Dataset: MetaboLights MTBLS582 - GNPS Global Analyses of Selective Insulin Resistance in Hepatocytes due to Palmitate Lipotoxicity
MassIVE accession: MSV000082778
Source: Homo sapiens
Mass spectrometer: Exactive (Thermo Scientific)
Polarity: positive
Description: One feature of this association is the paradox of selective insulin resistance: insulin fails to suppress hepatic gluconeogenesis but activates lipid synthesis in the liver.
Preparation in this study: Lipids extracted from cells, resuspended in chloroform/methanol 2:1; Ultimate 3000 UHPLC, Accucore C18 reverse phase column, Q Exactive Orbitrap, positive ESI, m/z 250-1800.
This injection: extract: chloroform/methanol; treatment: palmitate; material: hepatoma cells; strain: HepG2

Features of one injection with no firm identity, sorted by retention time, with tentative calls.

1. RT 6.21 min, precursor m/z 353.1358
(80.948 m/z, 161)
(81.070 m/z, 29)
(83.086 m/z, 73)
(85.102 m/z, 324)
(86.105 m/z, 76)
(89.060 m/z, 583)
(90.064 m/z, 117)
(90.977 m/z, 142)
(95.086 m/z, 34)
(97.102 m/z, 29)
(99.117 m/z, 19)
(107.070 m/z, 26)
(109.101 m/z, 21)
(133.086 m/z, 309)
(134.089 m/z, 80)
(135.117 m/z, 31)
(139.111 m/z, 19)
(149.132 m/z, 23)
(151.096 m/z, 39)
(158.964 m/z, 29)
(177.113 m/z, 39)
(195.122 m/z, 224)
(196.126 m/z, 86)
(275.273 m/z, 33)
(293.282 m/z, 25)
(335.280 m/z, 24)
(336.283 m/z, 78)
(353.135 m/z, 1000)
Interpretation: By mass alone: 95.086 C7H11+, 89.060 C4H9O2+, 85.102 C6H13+, 83.086 C6H11+. Possible markers: 89.060 (polyethylene glycol unit). No formula scored well. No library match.

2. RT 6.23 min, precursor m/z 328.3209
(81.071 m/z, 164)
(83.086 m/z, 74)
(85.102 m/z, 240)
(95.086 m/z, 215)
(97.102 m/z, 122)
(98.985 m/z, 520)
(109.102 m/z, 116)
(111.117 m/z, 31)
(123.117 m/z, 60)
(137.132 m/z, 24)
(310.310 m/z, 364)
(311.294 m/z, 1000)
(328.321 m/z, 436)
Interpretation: Composition C20H42NO2+; not identified further.

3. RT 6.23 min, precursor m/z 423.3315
(78.874 m/z, 54)
(80.948 m/z, 304)
(82.946 m/z, 96)
(85.102 m/z, 255) (C6H13+)
(87.045 m/z, 81) (C4H7O2+)
(89.060 m/z, 1000) (C4H9O2+)
(90.977 m/z, 109)
(133.086 m/z, 365) (C6H13O3+)
(163.186 m/z, 54)
(177.112 m/z, 108) (C8H17O4+)
(239.809 m/z, 55)
(296.312 m/z, 60)
(364.929 m/z, 61)
(409.474 m/z, 54)
Interpretation: Tentatively CCCCCCCCCCOCCOCCOCCOCCOCCOCCO or a related isomer (C22H46O7, [M+H]+). Class: Organooxygen compounds.
Possible structures for C22H46O7 [M+H]+ (probability): CCCCCCCCCCOCCOCCOCCOCCOCCOCCO 37%; not listed 63%

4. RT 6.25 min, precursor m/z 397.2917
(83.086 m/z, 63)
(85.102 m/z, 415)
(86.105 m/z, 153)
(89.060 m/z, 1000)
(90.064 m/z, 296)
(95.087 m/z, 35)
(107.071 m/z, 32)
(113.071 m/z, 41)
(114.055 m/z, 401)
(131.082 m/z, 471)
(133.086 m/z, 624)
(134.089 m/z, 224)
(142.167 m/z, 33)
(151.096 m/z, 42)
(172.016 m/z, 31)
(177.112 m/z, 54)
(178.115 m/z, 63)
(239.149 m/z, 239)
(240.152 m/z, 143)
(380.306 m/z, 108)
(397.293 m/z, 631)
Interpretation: By mass alone: 131.082 C5H11N2O2+, 114.055 C5H8NO2+, 89.060 C4H9O2+, 85.102 C6H13+, 83.086 C6H11+. Possible markers: 89.060 (polyethylene glycol unit). No formula scored well. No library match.

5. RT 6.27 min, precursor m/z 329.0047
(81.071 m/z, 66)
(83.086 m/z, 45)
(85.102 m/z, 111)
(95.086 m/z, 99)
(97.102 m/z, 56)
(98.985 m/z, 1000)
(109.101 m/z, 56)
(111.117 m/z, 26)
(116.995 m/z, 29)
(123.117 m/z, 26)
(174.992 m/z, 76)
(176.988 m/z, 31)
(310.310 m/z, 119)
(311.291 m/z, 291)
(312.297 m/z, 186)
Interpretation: By mass alone: 109.101 C8H13+, 97.102 C7H13+, 95.086 C7H11+, 85.102 C6H13+, 81.071 C6H9+. No formula scored well. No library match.

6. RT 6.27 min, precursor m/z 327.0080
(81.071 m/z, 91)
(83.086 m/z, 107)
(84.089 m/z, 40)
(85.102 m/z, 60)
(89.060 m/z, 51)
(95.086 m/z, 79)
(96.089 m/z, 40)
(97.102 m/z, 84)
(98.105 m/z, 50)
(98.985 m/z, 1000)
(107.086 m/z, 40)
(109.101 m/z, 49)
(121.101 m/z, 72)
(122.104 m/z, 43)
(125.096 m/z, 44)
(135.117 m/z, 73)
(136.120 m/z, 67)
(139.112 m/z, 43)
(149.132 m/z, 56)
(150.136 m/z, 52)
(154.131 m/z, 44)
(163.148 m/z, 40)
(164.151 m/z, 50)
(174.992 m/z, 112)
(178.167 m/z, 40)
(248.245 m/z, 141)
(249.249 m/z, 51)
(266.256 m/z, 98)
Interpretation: Best ion formula, uncertain: C9H19Cl3O4P+.

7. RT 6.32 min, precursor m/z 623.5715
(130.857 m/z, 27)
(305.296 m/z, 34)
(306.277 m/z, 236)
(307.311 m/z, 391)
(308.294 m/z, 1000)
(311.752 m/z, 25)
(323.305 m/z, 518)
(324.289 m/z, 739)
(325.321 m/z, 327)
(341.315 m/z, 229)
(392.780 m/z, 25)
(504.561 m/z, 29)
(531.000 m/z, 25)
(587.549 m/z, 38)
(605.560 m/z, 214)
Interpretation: Best ion formula, uncertain: C38H75N2O4+. Another ion of the same compound would help confirm this.

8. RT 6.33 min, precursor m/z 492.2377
(90.977 m/z, 199)
(91.055 m/z, 64) (C7H7+)
(103.116 m/z, 60)
(105.070 m/z, 412) (C8H9+)
(107.049 m/z, 519) (C7H7O+)
(121.065 m/z, 317) (C8H9O+)
(133.065 m/z, 701) (C9H9O+)
(143.109 m/z, 55)
(145.064 m/z, 452)
(147.080 m/z, 78) (C10H11O+)
(159.080 m/z, 291) (C11H11O+)
(163.075 m/z, 1000) (C10H11O2+)
(171.080 m/z, 63) (C12H11O+)
(177.091 m/z, 90) (C11H13O2+)
(189.091 m/z, 194) (C12H13O2+)
(220.933 m/z, 361)
(267.103 m/z, 47) (C17H15O3+)
(288.922 m/z, 197)
(355.731 m/z, 49)
(363.173 m/z, 61)
Interpretation: C29H34NO6+; most likely C29H30O6 as [M+NH4]+. No structure assigned.
Possible structures for C29H30O6 [M+NH4]+ (probability): c1ccc(OCC2CO2)c(Cc2cccc(Cc3ccccc3OCC3CO3)c2OCC2CO2)c1 9%; CC(c1ccc(OCC2CO2)cc1)(c1ccc(OCC2CO2)cc1)c1ccc(OCC2CO2)cc1 6%; c1cc(OCC2CO2)ccc1Cc1ccc(Cc2ccc(OCC3CO3)cc2)c(OCC2CO2)c1 4%; not listed 81%

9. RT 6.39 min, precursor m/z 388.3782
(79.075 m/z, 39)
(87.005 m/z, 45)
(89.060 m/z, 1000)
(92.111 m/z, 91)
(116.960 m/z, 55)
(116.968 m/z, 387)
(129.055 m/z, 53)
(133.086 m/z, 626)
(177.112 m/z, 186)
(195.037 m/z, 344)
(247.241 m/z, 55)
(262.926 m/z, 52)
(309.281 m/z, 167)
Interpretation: By mass alone: 129.055 C6H9O3+, 89.060 C4H9O2+. Possible markers: 89.060 (polyethylene glycol unit). No formula scored well. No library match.

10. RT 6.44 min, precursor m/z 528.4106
(83.086 m/z, 61) (C6H11+)
(85.102 m/z, 402) (C6H13+)
(87.045 m/z, 28)
(89.060 m/z, 1000) (C4H9O2+)
(97.102 m/z, 23)
(99.117 m/z, 62) (C7H15+)
(107.071 m/z, 26)
(117.091 m/z, 74) (C6H13O2+)
(131.070 m/z, 21)
(133.086 m/z, 651) (C6H13O3+)
(141.164 m/z, 59) (C10H21+)
(177.112 m/z, 211) (C8H17O4+)
(185.191 m/z, 29)
(324.892 m/z, 22)
Interpretation: Tentatively CCCCCCCCCCOCCOCCOCCOCCOCCOCCOCCOCCO or a related isomer (C26H54O9, [M+NH4]+). Class: Organooxygen compounds.
Possible structures for C26H54O9 [M+NH4]+ (probability): CCCCCCCCCCOCCOCCOCCOCCOCCOCCOCCOCCO 47%; CC(C)CCCCCCCOCCOCCOCCOCCOCCOCCOCCOCCO 8%; CCCCCC(CCC)COCCOCCOCCOCCOCCOCCOCCOCCO 4%; not listed 41%

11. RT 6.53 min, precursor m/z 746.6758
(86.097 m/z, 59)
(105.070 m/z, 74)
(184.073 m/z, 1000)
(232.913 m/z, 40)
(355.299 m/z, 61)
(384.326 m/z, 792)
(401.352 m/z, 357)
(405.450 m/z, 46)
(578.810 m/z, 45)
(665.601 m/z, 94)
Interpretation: By mass alone: 105.070 C8H9+, 86.097 C5H12N+. No formula scored well. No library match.

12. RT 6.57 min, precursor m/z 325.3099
(81.071 m/z, 473) (C6H9+)
(83.086 m/z, 646) (C6H11+)
(85.102 m/z, 469) (C6H13+)
(93.070 m/z, 214) (C7H9+)
(95.086 m/z, 581) (C7H11+)
(97.065 m/z, 278) (C6H9O+)
(97.102 m/z, 578) (C7H13+)
(107.086 m/z, 301) (C8H11+)
(109.102 m/z, 378) (C8H13+)
(111.081 m/z, 267) (C7H11O+)
(111.117 m/z, 298) (C8H15+)
(115.076 m/z, 144) (C6H11O2+)
(121.101 m/z, 566) (C9H13+)
(123.117 m/z, 204) (C9H15+)
(125.096 m/z, 342) (C8H13O+)
(135.117 m/z, 662) (C10H15+)
(137.132 m/z, 114) (C10H17+)
(139.112 m/z, 372) (C9H15O+)
(149.132 m/z, 636) (C11H17+)
(153.127 m/z, 335) (C10H17O+)
(163.148 m/z, 451) (C12H19+)
(167.143 m/z, 253) (C11H19O+)
(177.164 m/z, 321) (C13H21+)
(181.158 m/z, 208) (C12H21O+)
(191.179 m/z, 245)
(195.174 m/z, 152) (C13H23O+)
(247.242 m/z, 1000)
(265.252 m/z, 735)
Interpretation: Composition C21H41O2+; not identified further. Class: Fatty Acyls.

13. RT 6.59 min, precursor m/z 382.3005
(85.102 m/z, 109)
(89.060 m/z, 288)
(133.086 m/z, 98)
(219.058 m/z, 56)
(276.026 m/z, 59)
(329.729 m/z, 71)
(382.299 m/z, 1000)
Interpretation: By mass alone: 89.060 C4H9O2+, 85.102 C6H13+. Possible markers: 89.060 (polyethylene glycol unit). No formula scored well. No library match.

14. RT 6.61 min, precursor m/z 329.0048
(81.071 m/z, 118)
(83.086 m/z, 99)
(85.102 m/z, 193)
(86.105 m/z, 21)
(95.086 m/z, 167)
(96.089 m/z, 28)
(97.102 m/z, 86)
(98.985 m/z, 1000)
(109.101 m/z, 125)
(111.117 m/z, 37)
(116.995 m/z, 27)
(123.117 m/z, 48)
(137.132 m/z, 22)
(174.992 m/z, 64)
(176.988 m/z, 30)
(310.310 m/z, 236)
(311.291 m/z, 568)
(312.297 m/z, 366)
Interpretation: By mass alone: 109.101 C8H13+, 97.102 C7H13+, 95.086 C7H11+, 85.102 C6H13+, 83.086 C6H11+, 81.071 C6H9+. No formula scored well. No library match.

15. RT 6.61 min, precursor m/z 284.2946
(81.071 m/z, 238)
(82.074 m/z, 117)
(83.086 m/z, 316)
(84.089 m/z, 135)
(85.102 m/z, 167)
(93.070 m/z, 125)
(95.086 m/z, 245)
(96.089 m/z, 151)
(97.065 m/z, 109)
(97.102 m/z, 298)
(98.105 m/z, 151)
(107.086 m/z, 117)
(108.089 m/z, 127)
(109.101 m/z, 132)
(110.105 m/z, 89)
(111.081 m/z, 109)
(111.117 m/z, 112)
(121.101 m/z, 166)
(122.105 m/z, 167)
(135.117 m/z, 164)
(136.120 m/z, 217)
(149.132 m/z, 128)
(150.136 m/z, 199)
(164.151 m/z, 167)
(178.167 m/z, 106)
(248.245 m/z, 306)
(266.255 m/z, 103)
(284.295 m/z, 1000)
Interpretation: Composition C18H38NO+; not identified further.

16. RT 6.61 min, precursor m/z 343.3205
(81.071 m/z, 526) (C6H9+)
(83.086 m/z, 705) (C6H11+)
(85.102 m/z, 563) (C6H13+)
(93.071 m/z, 209) (C7H9+)
(95.086 m/z, 569) (C7H11+)
(97.065 m/z, 294) (C6H9O+)
(97.102 m/z, 706) (C7H13+)
(105.034 m/z, 197)
(107.086 m/z, 312) (C8H11+)
(109.102 m/z, 389) (C8H13+)
(111.081 m/z, 254) (C7H11O+)
(111.117 m/z, 412) (C8H15+)
(115.075 m/z, 185) (C6H11O2+)
(121.101 m/z, 544) (C9H13+)
(123.117 m/z, 188) (C9H15+)
(125.096 m/z, 366) (C8H13O+)
(135.117 m/z, 674) (C10H15+)
(139.112 m/z, 408) (C9H15O+)
(149.132 m/z, 613) (C11H17+)
(153.127 m/z, 343) (C10H17O+)
(163.075 m/z, 295)
(163.148 m/z, 397) (C12H19+)
(167.143 m/z, 271) (C11H19O+)
(177.163 m/z, 448)
(181.158 m/z, 185) (C12H21O+)
(191.180 m/z, 288)
(247.242 m/z, 1000)
(265.252 m/z, 691)
Interpretation: C21H43O3+; most likely C21H42O3 as [M+H]+. No structure assigned. Class: Fatty Acyls.

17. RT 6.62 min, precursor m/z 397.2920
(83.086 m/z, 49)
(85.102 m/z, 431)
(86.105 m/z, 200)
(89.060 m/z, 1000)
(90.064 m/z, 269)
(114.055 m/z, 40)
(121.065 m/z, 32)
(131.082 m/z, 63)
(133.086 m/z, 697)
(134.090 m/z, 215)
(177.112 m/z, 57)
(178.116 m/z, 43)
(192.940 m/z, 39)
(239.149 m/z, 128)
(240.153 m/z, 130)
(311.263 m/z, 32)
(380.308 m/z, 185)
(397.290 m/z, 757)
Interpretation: By mass alone: 133.086 C6H13O3+, 131.082 C5H11N2O2+, 89.060 C4H9O2+, 85.102 C6H13+. Possible markers: 133.086 (polyethylene glycol unit), 89.060 (polyethylene glycol unit). No formula scored well. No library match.

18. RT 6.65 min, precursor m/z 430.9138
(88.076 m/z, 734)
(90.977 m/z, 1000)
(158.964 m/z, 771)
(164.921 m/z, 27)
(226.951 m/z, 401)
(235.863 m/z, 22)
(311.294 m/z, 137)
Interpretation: Likely salt cluster ion: C6H6O12Na7+.

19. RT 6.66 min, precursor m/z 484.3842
(83.086 m/z, 77) (C6H11+)
(85.102 m/z, 380) (C6H13+)
(87.045 m/z, 58) (C4H7O2+)
(89.060 m/z, 1000) (C4H9O2+)
(99.117 m/z, 41) (C7H15+)
(117.091 m/z, 51) (C6H13O2+)
(133.086 m/z, 631) (C6H13O3+)
(141.164 m/z, 68) (C10H21+)
(177.112 m/z, 161) (C8H17O4+)
(229.215 m/z, 33)
(327.200 m/z, 70)
(467.357 m/z, 35)
Interpretation: Tentatively CCCCCCCCCCOCCOCCOCCOCCOCCOCCOCCO or a related isomer (C24H50O8, [M+NH4]+). Class: Organooxygen compounds.
Possible structures for C24H50O8 [M+NH4]+ (probability): CCCCCCCCCCOCCOCCOCCOCCOCCOCCOCCO 54%; not listed 46%
